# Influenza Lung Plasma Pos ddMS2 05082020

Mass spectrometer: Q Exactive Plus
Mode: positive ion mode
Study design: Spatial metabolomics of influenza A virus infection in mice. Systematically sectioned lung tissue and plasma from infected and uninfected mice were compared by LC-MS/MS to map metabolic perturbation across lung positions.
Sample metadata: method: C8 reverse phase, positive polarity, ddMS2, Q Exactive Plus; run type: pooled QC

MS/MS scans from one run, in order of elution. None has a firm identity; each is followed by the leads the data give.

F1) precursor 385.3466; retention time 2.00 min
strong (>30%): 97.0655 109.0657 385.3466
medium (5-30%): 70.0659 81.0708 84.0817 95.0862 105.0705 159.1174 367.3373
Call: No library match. No confident formula. Neutral losses: H2O to 367.3373. Small ions: 159.1174 C12H15+, 109.0657 C7H9O+, 105.0705 C8H9+, 97.0655 C6H9O+, 95.0862 C7H11+, 84.0817 C5H10N+, 81.0708 C6H9+, 70.0659 C4H8N+. Often a marker: 84.0817 (lysine or pipecolate immonium), 70.0659 (proline immonium); isomers are possible.

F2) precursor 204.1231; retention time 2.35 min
strong (>30%): 60.0453 [C2H6NO+] 86.0972 [C5H12N+] 100.1129 [C6H14N+] 158.1179 [C8H16NO2+] 187.0793
medium (5-30%): 55.0552 [C4H7+] 58.9959 81.0706 [C6H9+] 139.9826 158.1007
Call: Tentative composition C9H18NO4+. Estimated probability 0.85.

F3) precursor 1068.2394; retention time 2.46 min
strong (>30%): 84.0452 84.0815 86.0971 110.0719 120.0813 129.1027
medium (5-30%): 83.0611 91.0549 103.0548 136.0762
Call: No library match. No confident formula. Small ions: 136.0762 C8H10NO+, 120.0813 C8H10N+, 110.0719 C5H8N3+, 103.0548 C8H7+, 91.0549 C7H7+, 86.0971 C5H12N+, 84.0815 C5H10N+, 84.0452 C4H6NO+, 83.0611 C4H7N2+. Often a marker: 136.0762 (tyrosine immonium), 120.0813 (phenylalanine immonium), 110.0719 (histidine immonium); isomers are possible.

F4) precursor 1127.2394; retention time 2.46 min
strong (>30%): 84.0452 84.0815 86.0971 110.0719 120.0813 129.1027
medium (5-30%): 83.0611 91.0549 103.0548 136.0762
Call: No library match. No confident formula. Small ions: 120.0813 C8H10N+, 110.0719 C5H8N3+, 103.0548 C8H7+, 91.0549 C7H7+, 86.0971 C5H12N+, 84.0815 C5H10N+, 84.0452 C4H6NO+, 83.0611 C4H7N2+. Often a marker: 120.0813 (phenylalanine immonium), 110.0719 (histidine immonium), 91.0549 (benzyl or tropylium); isomers are possible.

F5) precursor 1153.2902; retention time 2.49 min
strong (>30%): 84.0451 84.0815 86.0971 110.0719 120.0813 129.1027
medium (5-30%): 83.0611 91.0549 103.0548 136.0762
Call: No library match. No confident formula. Small ions: 120.0813 C8H10N+, 110.0719 C5H8N3+, 103.0548 C8H7+, 91.0549 C7H7+, 86.0971 C5H12N+, 84.0815 C5H10N+, 84.0451 C4H6NO+, 83.0611 C4H7N2+. Often a marker: 120.0813 (phenylalanine immonium), 110.0719 (histidine immonium), 91.0549 (benzyl or tropylium); isomers are possible.

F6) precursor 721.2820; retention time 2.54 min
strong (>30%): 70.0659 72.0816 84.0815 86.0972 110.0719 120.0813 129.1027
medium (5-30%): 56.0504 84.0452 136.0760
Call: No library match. No confident formula. Small ions: 120.0813 C8H10N+, 110.0719 C5H8N3+, 86.0972 C5H12N+, 84.0815 C5H10N+, 84.0452 C4H6NO+, 72.0816 C4H10N+, 70.0659 C4H8N+, 56.0504 C3H6N+. Often a marker: 120.0813 (phenylalanine immonium), 110.0719 (histidine immonium), 84.0815 (lysine or pipecolate immonium); isomers are possible.

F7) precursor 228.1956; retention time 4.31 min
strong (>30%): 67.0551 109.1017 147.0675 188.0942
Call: Tentative composition C13H26NO2+. Much of the strong signal is not assigned to this ion.

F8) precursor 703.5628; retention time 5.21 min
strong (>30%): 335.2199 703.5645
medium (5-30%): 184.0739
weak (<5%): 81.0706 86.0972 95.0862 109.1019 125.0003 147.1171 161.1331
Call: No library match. No confident formula. Small ions: 161.1331 C12H17+, 147.1171 C11H15+, 109.1019 C8H13+, 95.0862 C7H11+, 86.0972 C5H12N+, 81.0706 C6H9+.

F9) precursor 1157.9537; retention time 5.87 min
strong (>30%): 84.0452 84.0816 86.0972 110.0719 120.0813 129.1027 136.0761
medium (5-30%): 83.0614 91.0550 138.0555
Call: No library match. No confident formula. Small ions: 138.0555 C7H8NO2+, 120.0813 C8H10N+, 110.0719 C5H8N3+, 91.0550 C7H7+, 86.0972 C5H12N+, 84.0816 C5H10N+, 84.0452 C4H6NO+, 83.0614 C4H7N2+. Often a marker: 120.0813 (phenylalanine immonium), 110.0719 (histidine immonium), 91.0550 (benzyl or tropylium); isomers are possible.
